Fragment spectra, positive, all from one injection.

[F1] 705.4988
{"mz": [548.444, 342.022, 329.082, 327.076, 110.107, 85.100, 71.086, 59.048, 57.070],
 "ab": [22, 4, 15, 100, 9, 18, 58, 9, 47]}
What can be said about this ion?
Ion formula probably C45H70O4P+. A better scan would help confirm this. Observed at 1132 s.
Fragment ions: 57.070 C4H9+; 71.086 C5H11+; 327.076 C18H16O4P+
Candidates for C45H69O4P [M+H]+, with the chance of each: tris(2-nonylphenyl) phosphate, CCCCCCCCCc1ccccc1OP(=O)(Oc1ccccc1CCCCCCCCC)Oc1ccccc1CCCCCCCCC: 0.09; tris(4-nonylphenyl) phosphate, CCCCCCCCCc1ccc(OP(=O)(Oc2ccc(CCCCCCCCC)cc2)Oc2ccc(CCCCCCCCC)cc2)cc1: 0.04; (3-nonylphenyl) bis(4-nonylphenyl) phosphate, CCCCCCCCCc1ccc(OP(=O)(Oc2ccc(CCCCCCCCC)cc2)Oc2cccc(CCCCCCCCC)c2)cc1: 0.03; none of these: 0.84

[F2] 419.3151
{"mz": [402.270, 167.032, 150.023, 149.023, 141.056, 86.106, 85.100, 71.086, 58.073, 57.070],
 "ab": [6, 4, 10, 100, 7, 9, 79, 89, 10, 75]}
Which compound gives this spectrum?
Formula candidates: C26H43O4+ 0.81. If right, neutral C26H42O4, [M+H]+. Assuming C26H43O4+: main product ions: 149.023 C8H5O3+, 85.100 C6H13+, 71.086 C5H11+, 57.070 C4H9+. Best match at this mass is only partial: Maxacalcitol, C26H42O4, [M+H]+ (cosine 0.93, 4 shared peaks). Observed at 1133 s.

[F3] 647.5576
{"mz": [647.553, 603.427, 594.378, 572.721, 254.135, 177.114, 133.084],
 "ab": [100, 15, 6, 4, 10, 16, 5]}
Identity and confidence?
Ion formula probably C39H76NaO5+. A better scan would help confirm this. Observed at 1132 s.

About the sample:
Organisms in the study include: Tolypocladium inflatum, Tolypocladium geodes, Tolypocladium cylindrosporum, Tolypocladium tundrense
Mass spectrometer: 6545 Q-TOF LC/MS
Preparation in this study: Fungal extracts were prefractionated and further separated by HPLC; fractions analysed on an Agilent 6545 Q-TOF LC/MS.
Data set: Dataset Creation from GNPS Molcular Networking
